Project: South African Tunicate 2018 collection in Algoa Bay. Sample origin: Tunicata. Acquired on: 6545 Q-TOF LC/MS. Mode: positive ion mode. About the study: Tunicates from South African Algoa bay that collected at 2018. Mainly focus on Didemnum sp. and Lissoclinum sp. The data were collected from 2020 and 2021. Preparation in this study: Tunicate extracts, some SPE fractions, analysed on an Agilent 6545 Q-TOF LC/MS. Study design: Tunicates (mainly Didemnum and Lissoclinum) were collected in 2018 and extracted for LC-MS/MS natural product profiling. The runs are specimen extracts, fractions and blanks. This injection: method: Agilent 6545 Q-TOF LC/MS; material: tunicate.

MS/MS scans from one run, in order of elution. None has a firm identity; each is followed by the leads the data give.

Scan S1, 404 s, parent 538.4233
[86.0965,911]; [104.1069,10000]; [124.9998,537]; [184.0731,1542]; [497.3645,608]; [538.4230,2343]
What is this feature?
Likely formula C28H60NO6P ([M+H]+, ion C28H61NO6P+). Class: Glycerophospholipids.
Fragment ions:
  86.0965: C5H12N+
  104.1069: C5H14NO+
  124.9998: C2H6O4P+
  184.0731: C5H15NO4P+
  538.4230: C28H61NO6P+ (precursor)

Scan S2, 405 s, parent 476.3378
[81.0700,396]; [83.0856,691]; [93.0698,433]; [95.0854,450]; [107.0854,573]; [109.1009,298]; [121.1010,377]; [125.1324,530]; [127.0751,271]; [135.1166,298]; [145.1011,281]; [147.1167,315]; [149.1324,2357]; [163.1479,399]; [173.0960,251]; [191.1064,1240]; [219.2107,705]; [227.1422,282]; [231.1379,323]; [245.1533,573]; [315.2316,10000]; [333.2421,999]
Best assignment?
[M+NH4]+ of C28H42O5; a weak lead is Chaxine B, CC(C)C(C)C=CC(C)C1CCC2C(=CC(=O)OC3(C)CCC(O)CC3=O)C(=O)CCC21C or something close to it. Class: Prenol lipids.
Candidates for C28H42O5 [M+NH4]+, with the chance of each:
  Chaxine B, CC(C)C(C)C=CC(C)C1CCC2C(=CC(=O)OC3(C)CCC(O)CC3=O)C(=O)CCC21C: 41%
  CC(C)C(C)C=CC(C)C1CCC2C(=CC(=O)OC3CCC(C)(O)C(=O)C3)C(=O)CCC21C: 6%
  none of these: 53%
Fragment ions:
  83.0856: C6H11+
  93.0698: C7H9+
  95.0854: C7H11+
  107.0854: C8H11+
  125.1324: C9H17+
  149.1324: C11H17+
  191.1064: C12H15O2+
  219.2107: C16H27+
  245.1533: C16H21O2+
  315.2316: C21H31O2+ (C7H15NO3 lost)
  333.2421: C21H33O3+ (C7H13NO2 lost)

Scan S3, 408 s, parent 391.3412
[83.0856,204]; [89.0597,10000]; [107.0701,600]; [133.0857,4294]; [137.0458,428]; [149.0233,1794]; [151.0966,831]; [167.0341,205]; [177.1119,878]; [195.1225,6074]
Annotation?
[M+H]+ of C22H46O5; probably 2-[2-[2-(2-tetradecoxyethoxy)ethoxy]ethoxy]ethanol, CCCCCCCCCCCCCCOCCOCCOCCOCCO or a near isomer. Class: Organooxygen compounds.
Candidates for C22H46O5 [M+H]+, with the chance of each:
  2-[2-[2-(2-tetradecoxyethoxy)ethoxy]ethoxy]ethanol, CCCCCCCCCCCCCCOCCOCCOCCOCCO: 72%
  none of these: 28%
Fragment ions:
  107.0701: C4H11O3+
  151.0966: C6H15O4+
  195.1225: C8H19O5+ (C14H28 lost)

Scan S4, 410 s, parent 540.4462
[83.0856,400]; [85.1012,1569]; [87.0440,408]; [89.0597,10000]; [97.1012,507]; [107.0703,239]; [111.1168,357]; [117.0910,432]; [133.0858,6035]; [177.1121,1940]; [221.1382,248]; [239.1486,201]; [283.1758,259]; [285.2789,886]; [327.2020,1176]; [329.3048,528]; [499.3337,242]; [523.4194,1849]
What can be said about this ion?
[M+NH4]+ of C28H58O8; a weak lead is CCCCCCCCCCCCCCOCCOCCOCCOCCOCCOCCOCCO or something close to it. Class: Organooxygen compounds.
Candidates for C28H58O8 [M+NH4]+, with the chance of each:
  CCCCCCCCCCCCCCOCCOCCOCCOCCOCCOCCOCCO: 52%
  none of these: 48%
Fragment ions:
  83.0856: C6H11+
  85.1012: C6H13+
  87.0440: C4H7O2+
  97.1012: C7H13+
  117.0910: C6H13O2+
  285.2789: C18H37O2+
  327.2020: C14H31O8+
  523.4194: C28H59O8+ (NH3 lost)

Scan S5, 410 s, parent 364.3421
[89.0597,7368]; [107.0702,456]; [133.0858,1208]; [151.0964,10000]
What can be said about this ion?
[M+NH4]+ of C20H42O4; a weak lead is 2-[2-(2-tetradecoxyethoxy)ethoxy]ethanol, CCCCCCCCCCCCCCOCCOCCOCCO or something close to it. Class: Organooxygen compounds.
Candidates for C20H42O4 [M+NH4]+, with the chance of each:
  2-[2-(2-tetradecoxyethoxy)ethoxy]ethanol, CCCCCCCCCCCCCCOCCOCCOCCO: 60%
  none of these: 40%
Fragment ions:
  107.0702: C4H11O3+
  151.0964: C6H15O4+

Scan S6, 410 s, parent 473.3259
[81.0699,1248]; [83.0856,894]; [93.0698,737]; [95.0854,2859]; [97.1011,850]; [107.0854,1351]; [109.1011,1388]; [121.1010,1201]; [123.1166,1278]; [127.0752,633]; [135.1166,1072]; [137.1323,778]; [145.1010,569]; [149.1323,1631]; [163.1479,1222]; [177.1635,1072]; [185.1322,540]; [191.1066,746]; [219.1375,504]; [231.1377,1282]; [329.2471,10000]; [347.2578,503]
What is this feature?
Likely formula C29H44O5 ([M+H]+, ion C29H45O5+).
Fragment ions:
  81.0699: C6H9+
  83.0856: C6H11+
  93.0698: C7H9+
  95.0854: C7H11+
  97.1011: C7H13+
  107.0854: C8H11+
  109.1011: C8H13+
  121.1010: C9H13+
  123.1166: C9H15+
  127.0752: C7H11O2+
  135.1166: C10H15+
  137.1323: C10H17+
  145.1010: C11H13+
  149.1323: C11H17+
  163.1479: C12H19+
  177.1635: C13H21+
  185.1322: C14H17+
  191.1066: C12H15O2+
  219.1375: C14H19O2+
  231.1377: C15H19O2+
  329.2471: C22H33O2+ (C7H12O3 lost)
  347.2578: C22H35O3+ (C7H10O2 lost)

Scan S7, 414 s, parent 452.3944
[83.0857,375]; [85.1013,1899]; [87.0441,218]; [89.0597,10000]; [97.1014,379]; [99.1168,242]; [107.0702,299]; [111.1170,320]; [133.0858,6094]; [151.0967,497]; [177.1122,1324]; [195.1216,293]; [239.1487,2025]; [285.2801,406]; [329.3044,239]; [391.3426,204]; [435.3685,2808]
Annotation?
[M+NH4]+ of C24H50O6; a weak lead is CCCCCCCCCCCCCCOCCOCCOCCOCCOCCO or something close to it. Class: Organooxygen compounds.
Candidates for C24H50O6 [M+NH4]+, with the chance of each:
  CCCCCCCCCCCCCCOCCOCCOCCOCCOCCO: 54%
  none of these: 46%
Fragment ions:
  85.1013: C6H13+
  151.0967: C6H15O4+
  239.1487: C10H23O6+
  435.3685: C24H51O6+ (NH3 lost)

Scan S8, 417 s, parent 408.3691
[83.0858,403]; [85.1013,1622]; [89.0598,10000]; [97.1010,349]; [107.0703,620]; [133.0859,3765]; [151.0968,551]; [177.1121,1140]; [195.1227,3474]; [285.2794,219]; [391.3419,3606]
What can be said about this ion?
[M+NH4]+ of C22H46O5; a weak lead is 2-[2-[2-(2-tetradecoxyethoxy)ethoxy]ethoxy]ethanol, CCCCCCCCCCCCCCOCCOCCOCCOCCO or something close to it. Class: Organooxygen compounds.
Candidates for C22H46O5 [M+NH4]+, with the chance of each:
  2-[2-[2-(2-tetradecoxyethoxy)ethoxy]ethoxy]ethanol, CCCCCCCCCCCCCCOCCOCCOCCOCCO: 69%
  none of these: 31%
Fragment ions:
  83.0858: C6H11+
  85.1013: C6H13+
  107.0703: C4H11O3+
  151.0968: C6H15O4+
  195.1227: C8H19O5+
  391.3419: C22H47O5+ (NH3 lost)

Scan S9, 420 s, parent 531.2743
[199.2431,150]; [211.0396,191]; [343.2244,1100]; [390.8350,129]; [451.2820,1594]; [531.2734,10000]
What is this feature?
Ranked ion formulas (unconfirmed): C28H44NaO6S+, score 0.15.

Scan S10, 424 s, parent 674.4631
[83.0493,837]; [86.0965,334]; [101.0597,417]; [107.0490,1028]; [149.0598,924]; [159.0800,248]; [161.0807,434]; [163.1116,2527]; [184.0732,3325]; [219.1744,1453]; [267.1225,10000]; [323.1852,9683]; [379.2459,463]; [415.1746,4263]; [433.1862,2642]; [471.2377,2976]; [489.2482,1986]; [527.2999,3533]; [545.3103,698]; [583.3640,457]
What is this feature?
Fragments with one fitting formula: 163.1116 C11H15O+, 107.0490 C7H7O+, 83.0493 C5H7O+.

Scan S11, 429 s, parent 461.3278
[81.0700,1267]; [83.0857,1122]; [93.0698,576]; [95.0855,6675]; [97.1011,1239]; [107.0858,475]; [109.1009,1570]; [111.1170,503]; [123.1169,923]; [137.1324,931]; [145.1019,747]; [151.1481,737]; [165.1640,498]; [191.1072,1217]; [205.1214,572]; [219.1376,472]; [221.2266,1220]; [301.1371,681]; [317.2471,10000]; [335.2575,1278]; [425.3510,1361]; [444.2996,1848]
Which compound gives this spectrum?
Likely formula C28H44O5 ([M+H]+, ion C28H45O5+).
Candidates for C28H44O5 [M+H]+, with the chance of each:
  Chaxine D, CC(C)C(C)CCC(C)C1CCC2C(=CC(=O)OC3(C)CCC(O)CC3=O)C(=O)CCC21C: 37%
  none of these: 63%
Fragment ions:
  81.0700: C6H9+
  83.0857: C6H11+
  93.0698: C7H9+
  95.0855: C7H11+
  97.1011: C7H13+
  107.0858: C8H11+
  109.1009: C8H13+
  111.1170: C8H15+
  123.1169: C9H15+
  137.1324: C10H17+
  145.1019: C11H13+
  151.1481: C11H19+
  165.1640: C12H21+
  191.1072: C12H15O2+
  205.1214: C13H17O2+
  219.1376: C14H19O2+
  221.2266: C16H29+
  317.2471: C21H33O2+ (C7H12O3 lost)
  335.2575: C21H35O3+ (C7H10O2 lost)

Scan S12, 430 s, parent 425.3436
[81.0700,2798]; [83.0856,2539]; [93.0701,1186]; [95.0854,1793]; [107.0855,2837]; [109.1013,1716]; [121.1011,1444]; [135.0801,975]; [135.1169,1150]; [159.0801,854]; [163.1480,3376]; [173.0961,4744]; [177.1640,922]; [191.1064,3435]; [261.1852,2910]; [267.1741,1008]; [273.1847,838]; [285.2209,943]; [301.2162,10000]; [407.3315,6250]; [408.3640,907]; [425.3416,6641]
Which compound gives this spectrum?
Neutral losses: H2O to 407.3315. Fragments with one fitting formula: 163.1480 C12H19+, 135.1169 C10H15+, 121.1011 C9H13+, 109.1013 C8H13+, 107.0855 C8H11+, 95.0854 C7H11+, 93.0701 C7H9+, 83.0856 C6H11+, 81.0700 C6H9+.

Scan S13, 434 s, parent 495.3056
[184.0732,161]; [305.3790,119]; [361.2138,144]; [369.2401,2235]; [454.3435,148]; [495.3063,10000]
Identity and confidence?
Tentative composition C29H44NaO5+. Another ion of the same compound would help confirm this.
Fragment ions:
  361.2138: C23H30NaO2+ (C6H14O3 lost)
  369.2401: C22H34NaO3+ (C7H10O2 lost)
  495.3063: C29H44NaO5+ (precursor)

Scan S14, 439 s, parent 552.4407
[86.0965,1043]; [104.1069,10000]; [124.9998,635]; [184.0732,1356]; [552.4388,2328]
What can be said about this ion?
Tentatively the lipid LPC O-21:0 (C29H62NO6P, [M+H]+).
Fragment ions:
  86.0965: C5H12N+
  104.1069: C5H14NO+
  124.9998: C2H6O4P+
  184.0732: C5H15NO4P+
  552.4388: C29H63NO6P+ (precursor)

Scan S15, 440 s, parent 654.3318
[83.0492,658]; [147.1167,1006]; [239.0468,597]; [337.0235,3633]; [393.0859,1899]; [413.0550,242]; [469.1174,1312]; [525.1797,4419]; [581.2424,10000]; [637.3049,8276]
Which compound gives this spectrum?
[M+NH4]+ of C33H50O8P2; best candidate, uncertain: CC(C)(C)c1ccc(OP2(=O)OCC3(CO2)COP(=O)(Oc2ccc(C(C)(C)C)cc2C(C)(C)C)OC3)c(C(C)(C)C)c1. Class: Organic phosphoric acids and derivatives.
Candidates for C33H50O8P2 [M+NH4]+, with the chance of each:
  CC(C)(C)c1ccc(OP2(=O)OCC3(CO2)COP(=O)(Oc2ccc(C(C)(C)C)cc2C(C)(C)C)OC3)c(C(C)(C)C)c1: 66%
  none of these: 34%
Fragment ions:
  83.0492: C5H7O+
  147.1167: C11H15+
  239.0468: C11H12O4P+
  337.0235: C11H15O8P2+
  393.0859: C15H23O8P2+
  469.1174: C21H27O8P2+ (C12H27N lost)
  525.1797: C25H35O8P2+ (C8H19N lost)
  581.2424: C29H43O8P2+ (C4H11N lost)
  637.3049: C33H51O8P2+ (NH3 lost)
